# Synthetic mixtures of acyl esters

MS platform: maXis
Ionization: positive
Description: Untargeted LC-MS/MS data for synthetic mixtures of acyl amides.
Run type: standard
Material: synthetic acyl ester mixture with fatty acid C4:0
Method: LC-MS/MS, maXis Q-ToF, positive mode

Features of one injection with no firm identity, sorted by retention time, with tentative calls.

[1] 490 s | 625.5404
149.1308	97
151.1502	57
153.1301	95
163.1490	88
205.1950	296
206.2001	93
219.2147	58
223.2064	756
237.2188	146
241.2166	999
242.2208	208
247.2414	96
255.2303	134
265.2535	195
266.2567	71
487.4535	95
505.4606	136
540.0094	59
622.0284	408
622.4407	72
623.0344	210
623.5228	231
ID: Composition C38H73O6+; not identified further.

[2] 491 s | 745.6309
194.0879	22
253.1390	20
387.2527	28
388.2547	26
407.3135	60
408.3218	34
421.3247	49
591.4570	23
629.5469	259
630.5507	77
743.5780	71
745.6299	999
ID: Formula candidates: C42H85N2O8+ (83% of fragment height). Assuming C42H85N2O8+: peaks explained: 591.4570 C31H63N2O8+, 421.3247 C21H45N2O6+, 407.3135 C25H43O4+, 387.2527 C24H35O4+, 253.1390 C9H21N2O6+.

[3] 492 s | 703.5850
249.1826	7	C14H26NaO2+
269.1355	6	C12H22NaO5+
323.2689	6
358.3079	18
363.2528	6	C22H35O4+
433.3379	6
437.2863	7	C23H42NaO6+
437.3254	9	C26H45O5+
451.3443	10
477.3923	46
478.3927	16
479.3229	7
493.3899	6	C30H53O5+
503.4043	13	C30H56NaO4+
504.4049	6
507.4019	6
585.4813	6
617.4730	17	C36H66NaO6+ loss of C6H14
618.4808	6
700.5576	5
701.5647	20
703.5854	999	precursor
ID: Best ion formula, uncertain: C42H80NaO6+. Estimated probability 0.79.
Ranked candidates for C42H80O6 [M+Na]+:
- didodecyl 2-tetradecanoyloxybutanedioate, CCCCCCCCCCCCCC(=O)OC(CC(=O)OCCCCCCCCCCCC)C(=O)OCCCCCCCCCCCC, p=0.05
- not listed, p=0.95

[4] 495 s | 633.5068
351.2513	26
365.2662	64	C20H38NaO4+
366.2712	14
379.2835	6	C23H39O4+
545.4536	16
546.4615	7
631.5277	6
633.5070	999	precursor
ID: Best ion formula, uncertain: C37H70NaO6+. Estimated probability 0.74.

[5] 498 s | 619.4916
295.1883	59	C15H28NaO4+
296.1936	20
309.2072	53
310.2035	21
365.2666	21
366.2681	7
379.2830	21
393.2961	8	C22H42NaO4+
455.9859	7
489.3919	7	C29H54NaO4+
517.4198	42	C31H58NaO4+
518.4275	7
531.4367	121	C32H60NaO4+ loss of C4H8O2
532.4467	36
533.4428	7
540.0030	24
558.0171	11
583.4615	8
617.4224	15
617.4922	12
617.5384	11
619.4909	999	precursor
ID: Best ion formula, uncertain: C36H68NaO6+. Estimated probability 0.59.

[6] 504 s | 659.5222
317.2466	23	C21H33O2+
365.2669	383
366.2711	64
367.2683	9
391.2861	47
392.2862	9
571.4705	169
572.4717	78
573.4730	26
574.4922	8
591.4910	10
592.5053	9
656.5989	15
657.6194	8
659.5219	999	precursor
ID: Best ion formula, uncertain: C39H72NaO6+. This scan alone may not settle the call. Estimated probability 0.70.

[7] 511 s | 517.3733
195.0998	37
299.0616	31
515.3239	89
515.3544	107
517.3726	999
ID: Reads as siloxane background ion. This scan alone may not settle the call. Estimated probability 0.90.

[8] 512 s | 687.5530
303.2305	16	C20H31O2+
305.2495	8
317.2454	15
351.2492	22	C19H36NaO4+
352.2564	6
365.2661	57	C20H38NaO4+
366.2728	16
391.2809	130	C22H40NaO4+
392.2863	29
393.2974	106
394.3018	33
599.5025	168
600.5038	56
601.5045	14
645.4938	5
685.4337	7
687.5531	999	precursor
ID: Best ion formula, uncertain: C41H76NaO6+.

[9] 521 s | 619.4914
267.1949	7	C16H27O3+
305.2449	11	C18H34NaO2+
337.2351	120
338.2375	23
540.0078	5
619.4908	999	precursor
ID: Best ion formula, uncertain: C36H68NaO6+. Estimated probability 0.89.

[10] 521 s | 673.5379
351.2494	52	C19H36NaO4+
352.2595	13
365.2683	25	C22H37O4+
366.2695	11
379.2833	65	C23H39O4+
380.2848	15
391.2845	48	C24H39O4+
392.2843	19
585.4858	271
586.4894	89
587.4987	50	C36H68NaO4+ loss of C4H6O2
588.4998	16
673.5378	999	precursor
ID: Best ion formula, uncertain: C40H74NaO6+. Estimated probability 0.61.

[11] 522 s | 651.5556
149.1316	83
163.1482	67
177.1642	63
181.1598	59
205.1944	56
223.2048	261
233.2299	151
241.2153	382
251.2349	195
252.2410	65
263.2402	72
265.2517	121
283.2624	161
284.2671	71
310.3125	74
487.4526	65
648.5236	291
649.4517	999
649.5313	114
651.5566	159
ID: Fragments with one fitting formula: 163.1482 C12H19+, 149.1316 C11H17+.

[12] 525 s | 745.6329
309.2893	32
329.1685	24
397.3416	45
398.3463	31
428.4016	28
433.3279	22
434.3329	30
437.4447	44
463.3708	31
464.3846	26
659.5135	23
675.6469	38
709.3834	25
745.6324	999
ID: Best ion formula, uncertain: C45H86NaO6+. This scan alone may not settle the call.

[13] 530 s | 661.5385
319.2642	6
351.2515	12
365.2675	136	C22H37O4+
366.2692	32
393.2965	33	C22H42NaO4+
394.3007	8
573.4863	264
574.4885	105
575.4900	17
619.4878	7
661.5386	999	precursor
ID: Best ion formula, uncertain: C39H74NaO6+.

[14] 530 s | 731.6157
195.0980	17	C9H16NaO3+
359.3004	20
360.3012	15	C24H40O2+•
426.3776	20
477.3894	94	C28H54NaO4+
479.3759	18
661.5549	22
731.6151	999	precursor
ID: Best ion formula, uncertain: C44H84NaO6+. Likely class: Glycerolipids. Estimated probability 0.74.

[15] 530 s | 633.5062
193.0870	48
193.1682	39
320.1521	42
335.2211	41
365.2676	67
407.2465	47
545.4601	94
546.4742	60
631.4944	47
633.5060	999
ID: Best ion formula, uncertain: C37H70NaO6+. This scan alone may not settle the call.

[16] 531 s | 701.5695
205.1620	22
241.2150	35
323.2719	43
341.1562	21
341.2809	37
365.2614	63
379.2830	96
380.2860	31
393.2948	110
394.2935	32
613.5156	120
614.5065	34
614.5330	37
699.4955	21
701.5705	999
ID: Best ion formula, uncertain: C44H77O6+. This scan alone may not settle the call.

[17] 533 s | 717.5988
195.1008	18	C11H15O3+
255.1269	17
293.1732	65	C17H25O4+
405.2973	20	C23H42NaO4+
451.3072	19
477.3895	67	C28H54NaO4+
478.3913	30
631.4890	17	C37H68NaO6+ loss of C6H14
717.5999	999	precursor
ID: Best ion formula, uncertain: C43H82NaO6+. This scan alone may not settle the call. Estimated probability 0.54.

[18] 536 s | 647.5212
221.1477	6
323.2245	12
337.2356	11
379.2804	6	C21H40NaO4+
393.2991	6	C24H41O4+
449.3597	70
450.3668	21
531.4390	6	C32H60NaO4+
545.4471	8
546.4543	8
645.5060	6
647.5215	999	precursor
ID: Best ion formula, uncertain: C38H72NaO6+.

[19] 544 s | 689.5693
305.2455	17
319.2608	12	C19H36NaO2+
347.2923	5
351.2511	29
365.2677	125	C22H37O4+
366.2702	21
379.2808	5
393.2982	214
394.3013	54
395.3074	6
601.5168	140
602.5198	55
603.5244	11
687.5517	13
689.5696	999	precursor
ID: Ion C41H78NaO6+, likely [M+Na]+ of C41H78O6; structure open. This scan alone may not settle the call. Estimated probability 0.89.

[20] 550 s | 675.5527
351.2531	8
365.2649	16	C20H38NaO4+
379.2846	22	C23H39O4+
393.2964	35	C22H42NaO4+
394.3004	7
587.5010	224
588.5043	80
589.5060	16
675.5530	999	precursor
ID: Best ion formula, uncertain: C40H76NaO6+.

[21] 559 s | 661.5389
235.1654	7	C13H24NaO2+
379.3261	6
393.3011	7	C24H41O4+
449.3618	81	C28H49O4+
450.3679	26
545.4621	7
559.4799	7
659.4763	7
661.5398	999	precursor
ID: Ion C39H74NaO6+, likely [M+Na]+ of C39H74O6; structure open. This scan alone may not settle the call. Estimated probability 0.84.

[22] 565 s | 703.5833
329.1591	14
341.1518	17
345.2776	21	C23H37O2+
365.2670	92
366.2683	38
379.2844	301	C23H39O4+
380.2856	87
407.3138	68
408.3154	14
547.4786	33
548.4667	27
601.5131	51	C37H70NaO4+
602.5212	21
613.5197	25
615.5332	90
616.5347	18
659.5260	15
701.3783	15
701.4904	20
701.5708	501
703.5830	999	precursor
ID: Best ion formula, uncertain: C42H80NaO6+. This scan alone may not settle the call. Estimated probability 0.65.
